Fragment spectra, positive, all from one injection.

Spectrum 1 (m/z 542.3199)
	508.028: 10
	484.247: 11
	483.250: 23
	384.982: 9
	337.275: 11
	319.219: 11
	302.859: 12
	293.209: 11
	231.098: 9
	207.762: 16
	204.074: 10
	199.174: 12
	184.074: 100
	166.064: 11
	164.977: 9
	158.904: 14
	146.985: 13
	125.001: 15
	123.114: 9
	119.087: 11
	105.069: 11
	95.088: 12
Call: Composition C26H50NNaO7P+; not identified further. A better scan would help confirm this. tR 6.5 min.
Peak formulas, by exact mass: 105.069 C8H9+; 119.087 C9H11+; 146.985 C4H4O4P+; 166.064 C12H8N+; 337.275 C21H37O3+; 483.250 C23H41NaO7P+ (C3H9N lost); 484.247 C22H40NNaO7P+ (C4H10 lost)

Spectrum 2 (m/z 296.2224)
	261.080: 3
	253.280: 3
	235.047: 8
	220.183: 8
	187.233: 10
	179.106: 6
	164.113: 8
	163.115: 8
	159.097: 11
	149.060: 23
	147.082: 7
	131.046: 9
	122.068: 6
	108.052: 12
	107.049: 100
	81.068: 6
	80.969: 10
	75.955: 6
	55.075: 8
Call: Tentative composition C17H30NO3+. tR 6.5 min.
Peak formulas, by exact mass: 107.049 C7H7O+; 149.060 C9H9O2+; 179.106 C11H15O2+

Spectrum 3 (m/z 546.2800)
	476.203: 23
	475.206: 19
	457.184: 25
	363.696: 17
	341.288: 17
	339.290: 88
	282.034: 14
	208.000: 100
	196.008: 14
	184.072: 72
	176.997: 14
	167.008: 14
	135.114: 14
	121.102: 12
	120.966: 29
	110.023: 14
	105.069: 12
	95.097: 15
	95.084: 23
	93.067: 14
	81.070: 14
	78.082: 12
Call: Tentatively the lipid LPS 18:1 (C24H46NO9P, [M+Na]+). tR 6.7 min.
Peak formulas, by exact mass: 81.070 C6H9+; 105.069 C8H9+; 110.023 C5H4NO2+; 121.102 C9H13+; 167.008 C2H9NaO5P+; 339.290 C21H39O3+; 475.206 C20H37NaO9P+ (C4H9N lost); 476.203 C19H36NNaO9P+ (C5H10 lost)

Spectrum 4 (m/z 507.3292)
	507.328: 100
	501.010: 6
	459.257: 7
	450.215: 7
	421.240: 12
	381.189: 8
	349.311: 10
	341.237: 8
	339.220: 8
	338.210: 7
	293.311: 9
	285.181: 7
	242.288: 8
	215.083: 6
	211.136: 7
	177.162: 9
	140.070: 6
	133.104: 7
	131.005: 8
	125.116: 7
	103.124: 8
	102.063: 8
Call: Tentative composition C27H48NaO7+. Another ion of the same compound would help confirm this. tR 7.5 min.

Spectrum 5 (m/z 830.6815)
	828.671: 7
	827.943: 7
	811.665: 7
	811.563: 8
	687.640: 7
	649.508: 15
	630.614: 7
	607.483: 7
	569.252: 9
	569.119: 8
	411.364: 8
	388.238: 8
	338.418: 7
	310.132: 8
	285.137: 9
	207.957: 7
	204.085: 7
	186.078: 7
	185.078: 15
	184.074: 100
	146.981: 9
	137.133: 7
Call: Tentative composition C47H94N2O7P+. The selected precursor is its M+1 isotope peak. tR 8.0 min.

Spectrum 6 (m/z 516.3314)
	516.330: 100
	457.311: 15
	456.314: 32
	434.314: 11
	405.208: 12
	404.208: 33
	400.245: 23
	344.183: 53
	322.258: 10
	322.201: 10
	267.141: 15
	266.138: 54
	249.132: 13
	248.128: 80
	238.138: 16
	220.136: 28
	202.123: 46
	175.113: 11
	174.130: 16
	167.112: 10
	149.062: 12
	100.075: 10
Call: Likely formula C28H47NO6 ([M+Na]+, ion C28H47NNaO6+). tR 8.9 min.
Peak formulas, by exact mass: 100.075 C5H10NO+; 175.113 C12H15O+; 202.123 C13H16NO+; 248.128 C14H18NO3+; 322.258 C16H36NO5+; 344.183 C18H27NNaO4+; 400.245 C22H35NNaO4+; 456.314 C28H42NO4+ (H5NaO2 lost); 516.330 precursor

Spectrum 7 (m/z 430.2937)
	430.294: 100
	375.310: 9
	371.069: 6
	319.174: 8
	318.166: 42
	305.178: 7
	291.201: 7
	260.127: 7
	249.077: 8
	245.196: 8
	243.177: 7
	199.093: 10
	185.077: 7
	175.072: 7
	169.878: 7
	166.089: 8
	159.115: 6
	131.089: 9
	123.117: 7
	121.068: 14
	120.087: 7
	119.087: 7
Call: Tentative composition C24H41NNaO4+. Another ion of the same compound would help confirm this. tR 8.9 min.

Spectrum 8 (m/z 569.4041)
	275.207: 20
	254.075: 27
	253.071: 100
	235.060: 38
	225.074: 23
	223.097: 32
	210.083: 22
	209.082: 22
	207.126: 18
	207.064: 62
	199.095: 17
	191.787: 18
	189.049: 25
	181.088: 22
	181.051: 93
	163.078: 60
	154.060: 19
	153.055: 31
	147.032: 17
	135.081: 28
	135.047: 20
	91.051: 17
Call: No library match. No formula scored well. tR 9.7 min.

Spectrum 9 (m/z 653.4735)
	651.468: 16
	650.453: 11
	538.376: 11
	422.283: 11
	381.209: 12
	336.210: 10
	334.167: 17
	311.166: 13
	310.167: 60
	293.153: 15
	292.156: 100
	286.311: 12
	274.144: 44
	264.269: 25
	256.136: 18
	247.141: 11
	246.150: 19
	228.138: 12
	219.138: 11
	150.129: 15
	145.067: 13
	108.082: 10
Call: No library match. No formula scored well. Small ions: 150.129 C10H16N+, 108.082 C7H10N+. tR 9.8 min.

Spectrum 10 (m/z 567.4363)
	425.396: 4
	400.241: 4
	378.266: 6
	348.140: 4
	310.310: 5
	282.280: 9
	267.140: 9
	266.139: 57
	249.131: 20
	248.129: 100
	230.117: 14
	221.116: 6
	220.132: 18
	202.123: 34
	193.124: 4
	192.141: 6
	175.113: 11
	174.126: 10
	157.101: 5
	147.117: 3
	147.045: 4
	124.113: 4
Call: Tentative composition C32H59N2O6+. tR 9.9 min.
Peak formulas, by exact mass: 157.101 C12H13+; 175.113 C12H15O+; 202.123 C13H16NO+; 220.132 C13H18NO2+; 221.116 C13H17O3+; 230.117 C14H16NO2+; 248.129 C14H18NO3+; 266.139 C14H20NO4+; 282.280 C18H36NO+; 310.310 C20H40NO+; 378.266 C22H36NO4+

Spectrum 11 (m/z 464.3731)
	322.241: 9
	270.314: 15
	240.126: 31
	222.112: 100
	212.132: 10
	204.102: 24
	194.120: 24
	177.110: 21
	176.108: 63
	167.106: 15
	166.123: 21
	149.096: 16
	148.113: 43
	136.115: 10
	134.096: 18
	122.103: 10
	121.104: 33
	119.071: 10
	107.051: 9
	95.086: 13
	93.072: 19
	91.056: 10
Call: Tentative composition C28H50NO4+. tR 9.9 min.
Peak formulas, by exact mass: 95.086 C7H11+; 119.071 C5H11O3+; 134.096 C9H12N+; 148.113 C10H14N+; 149.096 C10H13O+; 166.123 C10H16NO+; 167.106 C10H15O2+; 176.108 C11H14NO+; 204.102 C12H14NO2+; 222.112 C12H16NO3+; 270.314 C18H40N+

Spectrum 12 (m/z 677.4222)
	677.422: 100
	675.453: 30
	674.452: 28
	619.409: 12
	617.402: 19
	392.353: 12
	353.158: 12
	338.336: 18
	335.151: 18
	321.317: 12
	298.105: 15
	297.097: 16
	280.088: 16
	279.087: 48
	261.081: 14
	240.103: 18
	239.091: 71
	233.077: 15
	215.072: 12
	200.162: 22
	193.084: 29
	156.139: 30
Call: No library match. No formula scored well. Neutral losses: C2H4O2 to 617.402. Small ions: 156.139 C9H18NO+. tR 10.1 min.

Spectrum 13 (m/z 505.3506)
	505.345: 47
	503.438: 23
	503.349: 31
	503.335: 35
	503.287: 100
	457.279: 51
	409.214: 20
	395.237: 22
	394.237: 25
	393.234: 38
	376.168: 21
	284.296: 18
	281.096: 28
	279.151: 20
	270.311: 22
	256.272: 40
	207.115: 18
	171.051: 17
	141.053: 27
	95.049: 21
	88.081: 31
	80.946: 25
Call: Tentative composition C30H49O6+. A better scan would help confirm this. Some main peaks are unassigned, so the spectrum may be mixed. tR 10.2 min.

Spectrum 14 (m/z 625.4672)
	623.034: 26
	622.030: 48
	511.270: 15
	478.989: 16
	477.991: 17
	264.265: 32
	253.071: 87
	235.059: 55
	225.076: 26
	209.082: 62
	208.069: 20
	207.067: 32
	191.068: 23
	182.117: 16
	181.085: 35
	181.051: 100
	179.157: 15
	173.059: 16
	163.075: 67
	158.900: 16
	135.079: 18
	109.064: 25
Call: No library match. No formula scored well. tR 10.5 min.

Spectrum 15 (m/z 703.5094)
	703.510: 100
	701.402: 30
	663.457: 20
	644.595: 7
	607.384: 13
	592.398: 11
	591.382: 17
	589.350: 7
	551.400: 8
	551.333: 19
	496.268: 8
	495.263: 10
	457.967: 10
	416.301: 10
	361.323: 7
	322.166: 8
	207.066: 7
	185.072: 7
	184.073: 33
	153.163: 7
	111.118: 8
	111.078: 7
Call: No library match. No formula scored well. Small ions: 153.163 C11H21+, 111.118 C8H15+. tR 13.0 min.

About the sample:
Study organism: Homo sapiens
MS platform: maXis
Preparation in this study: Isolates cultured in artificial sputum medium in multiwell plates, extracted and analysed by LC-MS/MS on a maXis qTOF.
Medium: artificial sputum medium
Material: culture
Project: CF Strains ASM Media
Keywords: Cystic Fibrosis, isolates, pathogen
Accession: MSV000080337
